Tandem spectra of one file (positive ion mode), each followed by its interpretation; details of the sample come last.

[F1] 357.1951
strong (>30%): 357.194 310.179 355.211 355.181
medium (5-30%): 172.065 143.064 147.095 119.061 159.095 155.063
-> No formula scored well. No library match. Retention 5.4 min.

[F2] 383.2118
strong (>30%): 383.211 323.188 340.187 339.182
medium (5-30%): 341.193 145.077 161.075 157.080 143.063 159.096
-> No formula scored well. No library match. Retention 5.5 min.

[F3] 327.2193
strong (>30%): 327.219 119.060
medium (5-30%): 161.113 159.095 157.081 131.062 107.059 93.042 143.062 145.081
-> Small ions: 119.060 C7H7N2+. No formula scored well. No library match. Retention 5.4 min.

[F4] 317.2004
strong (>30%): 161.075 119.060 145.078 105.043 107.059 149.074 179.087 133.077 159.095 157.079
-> Small ions: 119.060 C7H7N2+. No formula scored well. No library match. Retention 5.4 min.

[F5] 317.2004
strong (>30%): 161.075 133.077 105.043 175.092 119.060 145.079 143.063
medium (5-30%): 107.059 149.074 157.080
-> Small ions: 119.060 C7H7N2+. No formula scored well. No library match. Retention 5.5 min.

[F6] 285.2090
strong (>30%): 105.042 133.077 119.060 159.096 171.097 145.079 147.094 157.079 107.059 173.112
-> No formula scored well. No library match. Retention 5.5 min.

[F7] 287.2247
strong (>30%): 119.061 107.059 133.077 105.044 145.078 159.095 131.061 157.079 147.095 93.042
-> Small ions: 119.061 C7H7N2+. No formula scored well. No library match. Retention 5.2 min.

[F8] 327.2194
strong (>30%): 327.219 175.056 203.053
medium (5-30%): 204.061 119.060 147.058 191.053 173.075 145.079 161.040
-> Small ions: 119.060 C7H7N2+. No formula scored well. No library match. Retention 5.3 min.

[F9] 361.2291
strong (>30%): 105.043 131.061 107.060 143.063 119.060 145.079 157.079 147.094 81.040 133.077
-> Small ions: 119.060 C7H7N2+. No formula scored well. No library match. Retention 5.3 min.

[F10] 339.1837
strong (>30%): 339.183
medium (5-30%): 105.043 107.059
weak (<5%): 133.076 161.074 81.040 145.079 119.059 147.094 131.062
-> No formula scored well. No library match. Retention 5.5 min.

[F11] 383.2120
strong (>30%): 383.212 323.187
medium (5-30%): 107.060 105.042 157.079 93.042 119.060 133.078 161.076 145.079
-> Small ions: 119.060 C7H7N2+. No formula scored well. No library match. Retention 5.3 min.

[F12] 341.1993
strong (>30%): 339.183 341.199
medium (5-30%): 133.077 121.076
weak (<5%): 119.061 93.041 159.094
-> Ranked ion formulas (unconfirmed): C17H30N2O3P+ (score 0.19, explains 61%). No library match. Retention 5.5 min.

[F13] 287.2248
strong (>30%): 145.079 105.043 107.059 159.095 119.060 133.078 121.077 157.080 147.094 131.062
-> Small ions: 119.060 C7H7N2+. No formula scored well. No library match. Retention 5.3 min.

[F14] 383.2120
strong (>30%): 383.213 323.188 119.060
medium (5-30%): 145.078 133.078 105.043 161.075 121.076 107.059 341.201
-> Losses from the precursor: C2H2O to 341.201. No formula scored well. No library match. Retention 5.4 min.

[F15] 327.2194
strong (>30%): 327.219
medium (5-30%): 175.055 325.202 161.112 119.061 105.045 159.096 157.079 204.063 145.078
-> Small ions: 105.045 C6H5N2+. No formula scored well. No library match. Retention 5.3 min.

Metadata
Sample origin: Sarcophyton glaucum
Mass spectrometer: maXis
Extract: dichloromethane-methanol (1:1)
Method: C18 reverse phase, ESI positive, maXis
Material: soft coral tissue, dried
Genotype: clade D
Latitude and longitude as deposited: 7.21 N, 134.38 E
Data set: Sarcophyton coral samples from Palau
